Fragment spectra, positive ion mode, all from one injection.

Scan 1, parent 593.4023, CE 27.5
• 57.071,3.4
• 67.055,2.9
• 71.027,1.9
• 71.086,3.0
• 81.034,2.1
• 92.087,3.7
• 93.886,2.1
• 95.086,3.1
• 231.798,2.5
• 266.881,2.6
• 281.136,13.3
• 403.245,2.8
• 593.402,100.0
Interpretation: Small ions: 95.086 C7H11+, 81.034 C5H5O+.

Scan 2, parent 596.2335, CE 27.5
• 85.029,6.1 C4H5O2+
• 105.070,8.6 C8H9+
• 107.049,22.3 C7H7O+
• 121.065,5.8 C8H9O+
• 131.049,4.8 C9H7O+
• 133.065,50.0 C9H9O+
• 137.023,6.9 C7H5O3+
• 147.044,4.3 C9H7O2+
• 151.075,8.3 C9H11O2+
• 163.039,5.5 C9H7O3+
• 177.091,100.0 C11H13O2+
• 221.117,12.3 C13H17O3+
• 257.116,4.4 C16H17O3+
• 301.143,7.8 C18H21O4+
Interpretation: Best ion formula, uncertain: C28H38NO13+.

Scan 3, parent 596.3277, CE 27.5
• 55.055,20.6 C4H7+
• 57.034,17.6 C3H5O+
• 67.055,28.4 C5H7+
• 69.071,20.8 C5H9+
• 79.055,23.2 C6H7+
• 81.070,29.2 C6H9+
• 85.029,27.2 C4H5O2+
• 91.055,20.0 C7H7+
• 93.070,21.3 C7H9+
• 129.055,33.7 C6H9O3+
• 157.086,17.5 C8H13O3+
• 167.034,17.7 C8H7O4+
• 331.080,45.9
• 399.237,100.0 C21H35O7+ (loss of C6H15NO6)
Interpretation: Likely formula C27H46O13 ([M+NH4]+, ion C27H50NO13+).

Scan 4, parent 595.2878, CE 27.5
• 55.055,19.6 C4H7+
• 57.034,15.4 C3H5O+
• 67.055,52.2 C5H7+
• 69.071,13.9 C5H9+
• 79.055,29.7 C6H7+
• 81.070,46.2 C6H9+
• 91.055,15.4 C7H7+
• 93.070,32.4 C7H9+
• 95.086,34.2 C7H11+
• 98.985,13.3 H4O4P+
• 107.086,14.2 C8H11+
• 109.101,11.3 C8H13+
• 121.101,9.2 C9H13+
• 335.257,100.0 C21H35O3+
Interpretation: Probably LPI 18:3, C27H47O12P, as [M+H]+.

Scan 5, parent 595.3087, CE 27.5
• 67.055,6.0 C5H7+
• 69.071,15.5 C5H9+
• 79.055,6.5 C6H7+
• 81.070,38.4 C6H9+
• 83.086,4.8 C6H11+
• 85.029,4.4 C4H5O2+
• 87.008,4.2 C3H3O3+
• 93.070,14.0 C7H9+
• 95.086,19.7 C7H11+
• 97.101,4.6 C7H13+
• 109.102,7.4 C8H13+
• 293.283,13.5 C20H37O+
• 331.101,11.6 C12H20NaO9+
• 595.308,100.0 precursor
Interpretation: Best ion formula, uncertain: C29H48NaO11+.

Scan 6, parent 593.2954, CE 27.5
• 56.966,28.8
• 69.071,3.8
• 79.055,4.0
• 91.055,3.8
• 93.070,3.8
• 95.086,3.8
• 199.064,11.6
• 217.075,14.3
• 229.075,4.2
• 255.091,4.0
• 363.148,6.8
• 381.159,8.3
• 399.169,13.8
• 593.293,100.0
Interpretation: Small ions: 95.086 C7H11+, 93.070 C7H9+, 91.055 C7H7+, 79.055 C6H7+.

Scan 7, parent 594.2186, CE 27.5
• 69.034,8.7 C4H5O+
• 81.034,9.5 C5H5O+
• 85.029,19.2 C4H5O2+
• 97.029,11.2 C5H5O2+
• 127.039,10.3 C6H7O3+
• 137.060,100.0 C8H9O2+
• 143.049,9.3 C10H7O+
• 163.075,17.4 C10H11O2+
• 175.075,16.4 C11H11O2+
• 184.073,12.7 C9H12O4+•
• 239.107,9.5 C16H15O2+
• 267.100,7.9
• 299.128,23.5 C18H19O4+
• 311.128,15.4 C19H19O4+
Interpretation: Likely formula C28H32O13 ([M+NH4]+, ion C28H36NO13+).

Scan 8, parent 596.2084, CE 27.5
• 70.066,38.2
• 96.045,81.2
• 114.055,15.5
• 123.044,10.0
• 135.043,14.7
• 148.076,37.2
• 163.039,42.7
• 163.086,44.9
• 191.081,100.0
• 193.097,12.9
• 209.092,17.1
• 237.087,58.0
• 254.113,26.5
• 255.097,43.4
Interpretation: Small ions: 123.044 C7H7O2+, 114.055 C5H8NO2+, 96.045 C5H6NO+.

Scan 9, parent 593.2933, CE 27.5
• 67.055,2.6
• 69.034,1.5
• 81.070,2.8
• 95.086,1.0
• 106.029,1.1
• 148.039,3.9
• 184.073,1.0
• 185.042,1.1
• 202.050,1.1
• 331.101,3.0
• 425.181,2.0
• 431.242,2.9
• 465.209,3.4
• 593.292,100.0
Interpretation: Neutral losses: C6H10O5 to 431.242. Small ions: 95.086 C7H11+, 81.070 C6H9+, 69.034 C4H5O+.

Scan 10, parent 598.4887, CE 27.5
• 55.055,4.0 C4H7+
• 57.071,50.3 C4H9+
• 71.086,35.3 C5H11+
• 73.065,5.6 C4H9O+
• 85.102,19.3 C6H13+
• 89.060,100.0
• 97.102,6.2 C7H13+
• 133.086,31.0
• 133.101,4.1 C10H13+
• 177.112,12.9
• 313.272,4.1
• 371.227,12.8 C16H35O9+
• 547.643,4.3
• 581.461,18.4
Interpretation: [M+NH4]+ of C31H64O9; a weak lead is CCCCCCCCCCCCCCCOCCOCCOCCOCCOCCOCCOCCOCCO or something close to it. Likely class: Organooxygen compounds.
Candidates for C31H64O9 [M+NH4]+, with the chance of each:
- CCCCCCCCCCCCCCCOCCOCCOCCOCCOCCOCCOCCOCCO (63%)
- none of these (37%)

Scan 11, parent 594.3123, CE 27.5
• 67.055,61.4 C5H7+
• 69.071,38.3 C5H9+
• 79.055,31.2 C6H7+
• 81.070,100.0 C6H9+
• 85.029,43.7 C4H5O2+
• 87.008,30.6 C3H3O3+
• 93.070,37.7 C7H9+
• 95.086,81.0 C7H11+
• 107.086,31.2 C8H11+
• 109.102,42.0 C8H13+
• 265.216,39.0 C17H29O2+
• 275.201,30.1 C18H27O2+
• 293.211,45.6 C18H29O3+
• 311.220,71.1
Interpretation: Best ion formula, uncertain: C27H48NO13+.

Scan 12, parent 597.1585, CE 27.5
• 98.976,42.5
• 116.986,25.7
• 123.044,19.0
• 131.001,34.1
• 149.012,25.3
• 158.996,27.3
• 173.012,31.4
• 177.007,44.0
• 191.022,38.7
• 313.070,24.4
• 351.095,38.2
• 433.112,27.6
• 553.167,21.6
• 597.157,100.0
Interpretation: Small ions: 123.044 C7H7O2+.

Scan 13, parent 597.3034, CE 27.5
• 55.055,26.8 C4H7+
• 57.034,17.7 C3H5O+
• 67.055,50.9 C5H7+
• 69.071,25.4 C5H9+
• 79.055,12.5 C6H7+
• 81.070,44.2 C6H9+
• 83.086,11.6 C6H11+
• 91.055,8.9 C7H7+
• 93.070,15.6 C7H9+
• 95.086,34.5 C7H11+
• 98.985,9.3 H4O4P+
• 105.070,7.4 C8H9+
• 109.102,11.3 C8H13+
• 337.273,100.0 C21H37O3+
Interpretation: Tentatively the lipid LPI 18:2 (C27H49O12P, [M+H]+).

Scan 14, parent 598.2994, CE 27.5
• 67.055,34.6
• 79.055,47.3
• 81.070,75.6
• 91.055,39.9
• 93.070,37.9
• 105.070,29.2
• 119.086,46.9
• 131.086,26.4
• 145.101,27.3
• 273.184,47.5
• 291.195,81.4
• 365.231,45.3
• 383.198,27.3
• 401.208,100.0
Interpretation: Small ions: 145.101 C11H13+, 131.086 C10H11+, 119.086 C9H11+, 105.070 C8H9+, 93.070 C7H9+, 91.055 C7H7+, 81.070 C6H9+, 79.055 C6H7+. Possible markers: 91.055 (benzyl or tropylium).

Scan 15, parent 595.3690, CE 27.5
• 55.055,25.8 C4H7+
• 67.055,24.2 C5H7+
• 69.071,56.5 C5H9+
• 81.070,100.0 C6H9+
• 83.086,24.3 C6H11+
• 85.029,22.6 C4H5O2+
• 93.070,23.7 C7H9+
• 95.086,88.9 C7H11+
• 97.101,19.1 C7H13+
• 107.086,22.9 C8H11+
• 109.102,46.2 C8H13+
• 123.117,30.7 C9H15+
• 293.283,25.9
• 311.295,36.7 C20H39O2+
Interpretation: Best ion formula, uncertain: C29H55O12+.

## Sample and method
Species named by the depositors: Alsophila spinulosa
Acquired on: Q Exactive
Project: Reference metabolome of Alsophila spinulosa, several tissues, redundant spectra removed
